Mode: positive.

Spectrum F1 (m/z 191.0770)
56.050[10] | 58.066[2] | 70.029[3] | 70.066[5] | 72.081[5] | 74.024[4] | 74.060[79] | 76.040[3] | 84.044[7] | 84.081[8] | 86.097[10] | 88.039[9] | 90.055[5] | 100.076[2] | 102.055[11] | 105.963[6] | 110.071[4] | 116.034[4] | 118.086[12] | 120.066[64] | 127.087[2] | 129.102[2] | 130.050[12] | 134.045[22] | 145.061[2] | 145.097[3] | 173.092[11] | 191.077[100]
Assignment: Low-mass fragments fit 130.050 C5H8NO3+, 120.066 C4H10NO3+, 118.086 C5H12NO2+, 116.034 C4H6NO3+, 90.055 C3H8NO2+, 88.039 C3H6NO2+, 74.024 C2H4NO2+. RT 0.6 min.

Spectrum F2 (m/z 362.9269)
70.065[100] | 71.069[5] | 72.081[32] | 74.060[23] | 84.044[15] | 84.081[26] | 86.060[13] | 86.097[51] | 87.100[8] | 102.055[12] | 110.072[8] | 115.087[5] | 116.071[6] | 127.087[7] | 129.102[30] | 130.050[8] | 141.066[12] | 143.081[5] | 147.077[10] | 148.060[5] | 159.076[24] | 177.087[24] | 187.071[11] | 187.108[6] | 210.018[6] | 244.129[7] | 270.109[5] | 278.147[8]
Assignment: Likely salt cluster ion: C5H5O10Na6+. This scan alone may not settle the call. Confidence 0.92. RT 0.6 min.

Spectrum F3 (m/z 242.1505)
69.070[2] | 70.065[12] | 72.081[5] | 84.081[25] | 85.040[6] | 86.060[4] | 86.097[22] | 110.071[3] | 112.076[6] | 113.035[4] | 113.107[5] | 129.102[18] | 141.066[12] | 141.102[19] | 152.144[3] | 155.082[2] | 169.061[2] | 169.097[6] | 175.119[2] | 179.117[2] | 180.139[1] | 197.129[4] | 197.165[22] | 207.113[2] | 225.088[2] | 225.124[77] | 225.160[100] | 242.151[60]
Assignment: Ion C11H20N3O3+, likely [M+H]+ of C11H19N3O3; structure open. Confidence 0.81. RT 0.6 min.
Assigned peaks: 70.065 C4H8N+ (loss of C7H12N2O3); 72.081 C4H10N+ (loss of C7H10N2O3); 84.081 C5H10N+ (loss of C6H10N2O3); 85.040 C3H5N2O+ (loss of C8H15NO2); 86.097 C5H12N+ (loss of C6H8N2O3); 112.076 C6H10NO+ (loss of C5H10N2O2); 113.107 C6H13N2+ (loss of C5H7NO3); 129.102 C6H13N2O+ (loss of C5H7NO2); 141.066 C6H9N2O2+ (loss of C5H11NO); 141.102 C7H13N2O+ (loss of C4H7NO2); 169.097 C8H13N2O2+ (loss of C3H7NO); 225.124 C11H17N2O3+ (loss of NH3); 242.151 precursor
Candidates for C11H19N3O3 [M+H]+, with the chance of each: CC(C)CC1NC(=O)C(CCC(N)=O)NC1=O: 48%; NCCCCC1NC(=O)C2CC(O)CN2C1=O (in silico): 3%; other: 49%

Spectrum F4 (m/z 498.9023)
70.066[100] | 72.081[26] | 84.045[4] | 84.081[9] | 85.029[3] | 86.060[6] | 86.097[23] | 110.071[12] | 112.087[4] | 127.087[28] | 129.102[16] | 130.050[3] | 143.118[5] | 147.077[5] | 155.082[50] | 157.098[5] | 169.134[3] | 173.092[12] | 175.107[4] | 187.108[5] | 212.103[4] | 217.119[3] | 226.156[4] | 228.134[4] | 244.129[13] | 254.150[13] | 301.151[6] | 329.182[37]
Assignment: Likely salt cluster ion: C7H3O10F6Na6+. This scan alone may not settle the call. Confidence 0.94. RT 0.6 min.

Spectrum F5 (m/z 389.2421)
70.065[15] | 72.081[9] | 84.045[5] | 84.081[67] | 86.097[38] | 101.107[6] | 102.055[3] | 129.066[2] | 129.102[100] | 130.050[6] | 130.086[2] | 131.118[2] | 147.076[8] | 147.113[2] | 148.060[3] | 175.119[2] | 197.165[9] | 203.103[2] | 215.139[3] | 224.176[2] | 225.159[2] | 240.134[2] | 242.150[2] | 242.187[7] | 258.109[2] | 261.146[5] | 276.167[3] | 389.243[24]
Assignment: Low-mass fragments fit 147.076 C5H11N2O3+, 130.050 C5H8NO3+, 129.102 C6H13N2O+, 101.107 C5H13N2+, 86.097 C5H12N+, 84.081 C5H10N+, 72.081 C4H10N+, 70.065 C4H8N+. RT 0.7 min.

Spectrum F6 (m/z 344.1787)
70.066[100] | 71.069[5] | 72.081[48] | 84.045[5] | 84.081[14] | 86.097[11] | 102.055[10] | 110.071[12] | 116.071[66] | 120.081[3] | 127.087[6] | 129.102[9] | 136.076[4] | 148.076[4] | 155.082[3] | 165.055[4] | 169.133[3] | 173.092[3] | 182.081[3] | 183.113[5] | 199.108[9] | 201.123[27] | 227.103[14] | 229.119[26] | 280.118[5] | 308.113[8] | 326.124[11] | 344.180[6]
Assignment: Low-mass fragments fit 129.102 C6H13N2O+, 127.087 C6H11N2O+, 116.071 C5H10NO2+, 110.071 C5H8N3+, 102.055 C4H8NO2+, 86.097 C5H12N+, 84.081 C5H10N+, 84.045 C4H6NO+, 72.081 C4H10N+, 70.066 C4H8N+. RT 0.7 min.

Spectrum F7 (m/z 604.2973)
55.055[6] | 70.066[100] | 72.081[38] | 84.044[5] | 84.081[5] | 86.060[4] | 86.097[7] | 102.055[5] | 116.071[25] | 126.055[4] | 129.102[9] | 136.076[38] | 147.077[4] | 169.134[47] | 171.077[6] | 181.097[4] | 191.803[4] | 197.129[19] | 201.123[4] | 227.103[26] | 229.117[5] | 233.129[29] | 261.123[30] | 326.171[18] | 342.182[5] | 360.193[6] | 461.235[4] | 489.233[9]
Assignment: Likely beta-casochemotide-1, CC(C)C(NC(=O)C1CCCN1C(=O)C(N)Cc1ccc(O)cc1)C(=O)NC(CCC(=O)O)C(=O)N1CCCC1C(=O)O or a close isomer (C29H41N5O9, [M+H]+). Likely class: Polypeptides. Confidence 0.76. RT 0.7 min.
Assigned peaks: 55.055 C4H7+; 70.066 C4H8N+; 72.081 C4H10N+; 84.044 C4H6NO+; 84.081 C5H10N+; 86.060 C4H8NO+; 86.097 C5H12N+; 102.055 C4H8NO2+; 116.071 C5H10NO2+; 129.102 C6H13N2O+; 136.076 C8H10NO+; 147.077 C5H11N2O3+; 169.134 C9H17N2O+; 171.077 C7H11N2O3+; 197.129 C10H17N2O2+; 227.103 C10H15N2O4+; 233.129 C13H17N2O2+; 261.123 C14H17N2O3+; 326.171 C15H24N3O5+; 342.182 C19H24N3O3+; 360.193 C19H26N3O4+; 489.233 C24H33N4O7+ (loss of C5H9NO2)
Candidates for C29H41N5O9 [M+H]+, with the chance of each: beta-casochemotide-1, CC(C)C(NC(=O)C1CCCN1C(=O)C(N)Cc1ccc(O)cc1)C(=O)NC(CCC(=O)O)C(=O)N1CCCC1C(=O)O: 76%; other: 24%

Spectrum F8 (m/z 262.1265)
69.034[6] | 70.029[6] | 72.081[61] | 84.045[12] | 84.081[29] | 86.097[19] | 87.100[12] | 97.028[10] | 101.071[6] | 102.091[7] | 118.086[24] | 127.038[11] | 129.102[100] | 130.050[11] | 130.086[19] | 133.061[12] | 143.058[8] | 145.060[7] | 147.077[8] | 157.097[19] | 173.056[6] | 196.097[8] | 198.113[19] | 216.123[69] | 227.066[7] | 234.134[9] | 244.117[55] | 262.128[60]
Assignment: Low-mass fragments fit 157.097 C7H13N2O2+, 129.102 C6H13N2O+, 118.086 C5H12NO2+, 102.091 C5H12NO+, 101.071 C4H9N2O+, 86.097 C5H12N+, 84.081 C5H10N+, 84.045 C4H6NO+, 72.081 C4H10N+, 70.029 C3H4NO+, 69.034 C4H5O+. RT 0.7 min.

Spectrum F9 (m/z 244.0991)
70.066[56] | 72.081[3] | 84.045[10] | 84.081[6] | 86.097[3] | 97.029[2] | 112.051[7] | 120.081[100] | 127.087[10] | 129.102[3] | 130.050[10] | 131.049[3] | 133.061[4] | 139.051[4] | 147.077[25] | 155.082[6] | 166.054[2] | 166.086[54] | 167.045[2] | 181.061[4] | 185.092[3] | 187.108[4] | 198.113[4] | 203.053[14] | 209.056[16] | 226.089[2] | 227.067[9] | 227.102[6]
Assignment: Low-mass fragments fit 166.086 C9H12NO2+, 130.050 C5H8NO3+, 120.081 C8H10N+, 84.081 C5H10N+, 84.045 C4H6NO+, 70.066 C4H8N+. RT 0.7 min.

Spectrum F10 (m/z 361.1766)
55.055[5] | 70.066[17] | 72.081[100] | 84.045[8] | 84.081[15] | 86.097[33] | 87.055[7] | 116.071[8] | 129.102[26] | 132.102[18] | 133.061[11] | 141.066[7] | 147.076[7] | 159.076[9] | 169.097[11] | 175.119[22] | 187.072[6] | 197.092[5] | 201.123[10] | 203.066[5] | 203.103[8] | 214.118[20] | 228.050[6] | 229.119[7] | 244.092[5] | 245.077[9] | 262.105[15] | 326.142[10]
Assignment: Best ion formula, uncertain: C19H25N2O5+. This ion alone may not settle the call. Confidence 0.70. RT 0.7 min.
Assigned peaks: 55.055 C4H7+; 70.066 C4H8N+; 72.081 C4H10N+; 84.045 C4H6NO+; 84.081 C5H10N+; 86.097 C5H12N+; 87.055 C3H7N2O+; 116.071 C5H10NO2+; 129.102 C6H13N2O+; 132.102 C6H14NO2+; 133.061 C4H9N2O3+; 141.066 C6H9N2O2+; 147.076 C5H11N2O3+; 159.076 C6H11N2O3+; 169.097 C8H13N2O2+ (loss of C11H12O3); 187.072 C7H11N2O4+ (loss of C12H14O); 197.092 C9H13N2O3+ (loss of C10H12O2); 201.123 C9H17N2O3+ (loss of C10H8O2); 203.066 C7H11N2O5+ (loss of C12H14); 203.103 C8H15N2O4+ (loss of C11H10O); 229.119 C10H17N2O4+ (loss of C9H8O)

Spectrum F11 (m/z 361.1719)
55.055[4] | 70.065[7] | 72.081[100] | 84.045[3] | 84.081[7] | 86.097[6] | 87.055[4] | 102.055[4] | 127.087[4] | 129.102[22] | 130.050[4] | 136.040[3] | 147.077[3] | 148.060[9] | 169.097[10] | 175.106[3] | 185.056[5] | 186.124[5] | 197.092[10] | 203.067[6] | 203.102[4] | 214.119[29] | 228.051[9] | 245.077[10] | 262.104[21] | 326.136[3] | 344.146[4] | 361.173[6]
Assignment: [M+H]+ of C14H24N4O7; a weak lead is Val-Asn-Glu, CC(C)C(N)C(=O)NC(CC(N)=O)C(=O)NC(CCC(=O)O)C(=O)O or something close to it. Confidence 0.61. RT 0.8 min.
Assigned peaks: 55.055 C4H7+; 70.065 C4H8N+; 72.081 C4H10N+; 84.081 C5H10N+; 86.097 C5H12N+; 87.055 C3H7N2O+; 129.102 C6H13N2O+; 130.050 C5H8NO3+; 148.060 C5H10NO4+; 169.097 C8H13N2O2+ (loss of C6H12N2O5); 185.056 C7H9N2O4+ (loss of C7H16N2O3); 186.124 C8H16N3O2+ (loss of C6H9NO5); 197.092 C9H13N2O3+ (loss of C5H12N2O4); 203.067 C7H11N2O5+ (loss of C7H14N2O2); 214.119 C9H16N3O3+ (loss of C5H9NO4); 228.051 C9H10NO6+ (loss of C5H15N3O); 245.077 C9H13N2O6+ (loss of C5H12N2O); 262.104 C9H16N3O6+ (loss of C5H9NO); 344.146 C14H22N3O7+ (loss of NH3); 361.173 precursor
Candidates for C14H24N4O7 [M+H]+, with the chance of each: Val-Asn-Glu, CC(C)C(N)C(=O)NC(CC(N)=O)C(=O)NC(CCC(=O)O)C(=O)O: 61%; other: 39%

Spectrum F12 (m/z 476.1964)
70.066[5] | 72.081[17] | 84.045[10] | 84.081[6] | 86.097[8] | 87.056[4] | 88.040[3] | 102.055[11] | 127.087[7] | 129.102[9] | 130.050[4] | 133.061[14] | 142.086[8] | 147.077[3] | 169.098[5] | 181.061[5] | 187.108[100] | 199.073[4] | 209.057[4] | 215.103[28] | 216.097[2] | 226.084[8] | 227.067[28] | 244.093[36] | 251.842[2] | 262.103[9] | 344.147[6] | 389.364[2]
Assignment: Low-mass fragments fit 142.086 C7H12NO2+, 129.102 C6H13N2O+, 127.087 C6H11N2O+, 102.055 C4H8NO2+, 86.097 C5H12N+, 84.081 C5H10N+, 84.045 C4H6NO+, 72.081 C4H10N+. RT 0.9 min.

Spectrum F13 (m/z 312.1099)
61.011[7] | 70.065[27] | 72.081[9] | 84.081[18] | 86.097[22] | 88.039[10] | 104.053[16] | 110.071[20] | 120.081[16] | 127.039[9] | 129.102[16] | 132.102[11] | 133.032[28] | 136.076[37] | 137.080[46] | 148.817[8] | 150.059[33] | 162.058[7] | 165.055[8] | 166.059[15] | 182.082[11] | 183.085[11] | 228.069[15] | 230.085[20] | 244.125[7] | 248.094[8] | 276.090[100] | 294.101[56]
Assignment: Low-mass fragments fit 136.076 C8H10NO+, 132.102 C6H14NO2+, 129.102 C6H13N2O+, 127.039 C6H7O3+, 120.081 C8H10N+, 110.071 C5H8N3+, 88.039 C3H6NO2+, 86.097 C5H12N+, 84.081 C5H10N+, 72.081 C4H10N+, 70.065 C4H8N+. RT 0.9 min.

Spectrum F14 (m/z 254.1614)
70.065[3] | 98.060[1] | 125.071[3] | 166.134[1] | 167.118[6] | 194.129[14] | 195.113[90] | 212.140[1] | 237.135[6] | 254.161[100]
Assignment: [M+H]+ of C11H19N5O2; a weak lead is Verpacamide A, NC(N)=NCCCC1NC(=O)C2CCCN2C1=O or something close to it. Confidence 0.60. RT 0.9 min.
Assigned peaks: 167.118 C9H15N2O+ (loss of C2H5N3O); 194.129 C10H16N3O+ (loss of CH4N2O); 195.113 C10H15N2O2+ (loss of CH5N3); 237.135 C11H17N4O2+ (loss of NH3); 254.161 precursor
Candidates for C11H19N5O2 [M+H]+, with the chance of each: Verpacamide A, NC(N)=NCCCC1NC(=O)C2CCCN2C1=O: 60%; other: 40%

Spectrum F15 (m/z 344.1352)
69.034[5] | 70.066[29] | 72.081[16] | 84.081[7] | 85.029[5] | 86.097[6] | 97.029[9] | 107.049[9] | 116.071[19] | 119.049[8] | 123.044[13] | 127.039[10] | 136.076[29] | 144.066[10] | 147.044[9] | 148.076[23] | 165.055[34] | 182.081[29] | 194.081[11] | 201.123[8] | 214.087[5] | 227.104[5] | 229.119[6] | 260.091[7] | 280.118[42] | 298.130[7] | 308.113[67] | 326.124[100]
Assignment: Likely N-Fructosyl tyrosine, O=C(O)C(Cc1ccc(O)cc1)NCC1(O)OC(CO)C(O)C1O or a close isomer (C15H21NO8, [M+H]+). Likely class: Carboxylic acids and derivatives. Confidence 0.81. RT 0.9 min.
Assigned peaks: 69.034 C4H5O+; 70.066 C4H8N+; 72.081 C4H10N+; 84.081 C5H10N+; 85.029 C4H5O2+; 86.097 C5H12N+; 97.029 C5H5O2+; 107.049 C7H7O+; 116.071 C5H10NO2+; 119.049 C8H7O+; 123.044 C7H7O2+; 127.039 C6H7O3+; 136.076 C8H10NO+; 144.066 C6H10NO3+; 147.044 C9H7O2+ (loss of C6H15NO6); 148.076 C9H10NO+ (loss of C6H12O7); 165.055 C9H9O3+ (loss of C6H13NO5); 182.081 C9H12NO3+ (loss of C6H10O5); 194.081 C10H12NO3+ (loss of C5H10O5); 214.087 C13H12NO2+ (loss of C2H10O6); 260.091 C14H14NO4+ (loss of CH8O4); 280.118 C14H18NO5+ (loss of CH2O2 + H2O); 298.130 C14H20NO6+ (loss of CH2O2); 308.113 C15H18NO6+ (loss of 2 H2O); 326.124 C15H20NO7+ (loss of H2O)
Candidates for C15H21NO8 [M+H]+, with the chance of each: N-(1-deoxy-fructopyranos-1-yl)-tyrosine betaine, O=C(O)C(Cc1ccc(O)cc1)NCC1(O)OCC(O)C(O)C1O: 18%; N-Fructosyl tyrosine, O=C(O)C(Cc1ccc(O)cc1)NCC1(O)OC(CO)C(O)C1O: 17%; O=C(O)C(Cc1ccc(O)cc1)NCC(=O)C(O)C(O)C(O)CO: 3%; other: 62%

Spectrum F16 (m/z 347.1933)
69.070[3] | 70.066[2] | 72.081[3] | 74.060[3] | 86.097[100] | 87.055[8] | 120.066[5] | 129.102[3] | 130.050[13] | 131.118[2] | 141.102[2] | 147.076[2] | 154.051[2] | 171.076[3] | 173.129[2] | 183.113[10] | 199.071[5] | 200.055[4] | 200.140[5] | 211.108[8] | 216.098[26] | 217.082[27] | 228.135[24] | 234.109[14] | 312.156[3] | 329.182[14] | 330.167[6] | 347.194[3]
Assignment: [M+H]+ of C14H26N4O6; a weak lead is Ile-Asn-Thr, CCC(C)C(N)C(=O)NC(CC(N)=O)C(=O)NC(C(=O)O)C(C)O or something close to it. Confidence 0.52. RT 0.9 min.
Assigned peaks: 86.097 C5H12N+; 87.055 C3H7N2O+; 120.066 C4H10NO3+; 130.050 C5H8NO3+; 183.113 C9H15N2O2+ (loss of C5H12N2O4); 199.071 C8H11N2O4+ (loss of C6H16N2O2); 200.140 C9H18N3O2+ (loss of C5H9NO4); 211.108 C10H15N2O3+ (loss of C4H12N2O3); 216.098 C8H14N3O4+ (loss of C6H13NO2); 217.082 C8H13N2O5+ (loss of C6H14N2O); 228.135 C10H18N3O3+ (loss of C4H9NO3); 234.109 C8H16N3O5+ (loss of C6H11NO); 329.182 C14H25N4O5+ (loss of H2O); 330.167 C14H24N3O6+ (loss of NH3); 347.194 precursor
Candidates for C14H26N4O6 [M+H]+, with the chance of each: Ile-Asn-Thr, CCC(C)C(N)C(=O)NC(CC(N)=O)C(=O)NC(C(=O)O)C(C)O: 42%; Leu-Asn-Thr, CC(C)CC(N)C(=O)NC(CC(N)=O)C(=O)NC(C(=O)O)C(C)O: 7%; other: 51%

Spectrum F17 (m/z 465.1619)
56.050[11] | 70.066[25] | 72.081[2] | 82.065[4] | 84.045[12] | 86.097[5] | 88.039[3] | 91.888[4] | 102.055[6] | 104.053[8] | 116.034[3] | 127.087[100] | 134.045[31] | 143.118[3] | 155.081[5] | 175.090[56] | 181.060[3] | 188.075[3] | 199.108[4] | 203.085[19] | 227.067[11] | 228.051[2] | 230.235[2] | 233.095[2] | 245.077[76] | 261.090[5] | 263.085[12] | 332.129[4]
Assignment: Low-mass fragments fit 155.081 C7H11N2O2+, 127.087 C6H11N2O+, 102.055 C4H8NO2+, 84.045 C4H6NO+, 70.066 C4H8N+, 56.050 C3H6N+. RT 0.9 min.

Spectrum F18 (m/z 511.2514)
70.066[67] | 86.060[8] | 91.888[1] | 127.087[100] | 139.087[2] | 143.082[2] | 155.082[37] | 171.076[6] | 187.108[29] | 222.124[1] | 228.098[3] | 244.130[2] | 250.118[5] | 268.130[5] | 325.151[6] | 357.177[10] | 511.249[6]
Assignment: [M+H]+ of C22H34N6O8; a weak lead is CC(NC(=O)C1CCCN1C(=O)CNC(=O)C1CC(O)CN1C(=O)C1CCCN1C(=O)CN)C(=O)O or something close to it. Confidence 0.65. RT 1.0 min.
Assigned peaks: 70.066 C4H8N+; 86.060 C4H8NO+; 127.087 C6H11N2O+; 155.082 C7H11N2O2+; 171.076 C7H11N2O3+; 187.108 C8H15N2O3+; 250.118 C12H16N3O3+; 325.151 C14H21N4O5+ (loss of C8H14N2O3); 357.177 C15H25N4O6+ (loss of C7H10N2O2); 511.249 precursor
Candidates for C22H34N6O8 [M+H]+, with the chance of each: CC(NC(=O)C1CCCN1C(=O)CNC(=O)C1CC(O)CN1C(=O)C1CCCN1C(=O)CN)C(=O)O: 65%; other: 35%

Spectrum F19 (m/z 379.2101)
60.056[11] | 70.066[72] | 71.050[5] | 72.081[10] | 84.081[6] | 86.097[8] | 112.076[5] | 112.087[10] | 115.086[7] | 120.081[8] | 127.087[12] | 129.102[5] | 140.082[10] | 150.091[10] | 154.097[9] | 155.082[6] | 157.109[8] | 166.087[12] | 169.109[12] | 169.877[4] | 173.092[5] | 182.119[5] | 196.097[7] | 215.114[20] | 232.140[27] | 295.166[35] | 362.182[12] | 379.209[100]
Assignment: Likely Arg-Gly-Phe, NC(N)=NCCCC(N)C(=O)NCC(=O)NC(Cc1ccccc1)C(=O)O or a close isomer (C17H26N6O4, [M+H]+). Likely class: Polypeptides. Confidence 0.71. RT 1.0 min.
Assigned peaks: 70.066 C4H8N+; 71.050 C4H7O+; 72.081 C4H10N+; 84.081 C5H10N+; 86.097 C5H12N+; 112.076 C6H10NO+; 112.087 C5H10N3+; 115.086 C5H11N2O+; 120.081 C8H10N+; 127.087 C6H11N2O+; 129.102 C6H13N2O+; 140.082 C6H10N3O+; 150.091 C9H12NO+; 154.097 C7H12N3O+; 155.082 C7H11N2O2+; 157.109 C6H13N4O+; 166.087 C9H12NO2+; 169.109 C7H13N4O+; 173.092 C7H13N2O3+; 196.097 C10H14NO3+ (loss of C7H13N5O); 215.114 C8H15N4O3+ (loss of C9H12N2O); 232.140 C8H18N5O3+ (loss of C9H9NO); 295.166 C15H23N2O4+ (loss of C2H4N4); 362.182 C17H24N5O4+ (loss of NH3); 379.209 precursor
Candidates for C17H26N6O4 [M+H]+, with the chance of each: Arg-Gly-Phe, NC(N)=NCCCC(N)C(=O)NCC(=O)NC(Cc1ccccc1)C(=O)O: 71%; other: 29%

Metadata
Acquired on: Q Exactive
Preparation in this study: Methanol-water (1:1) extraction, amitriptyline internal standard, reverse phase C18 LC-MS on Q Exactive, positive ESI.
Sample metadata: method: C18 reverse phase, positive ESI, Q Exactive; setting: anaerobic; time: 12 h; treatment: reference chemical mix; run type: medium control; extract: methanol-water (1:1); medium: diluted BHI
Title: Bacteroides thetaiotaomicron
Keywords: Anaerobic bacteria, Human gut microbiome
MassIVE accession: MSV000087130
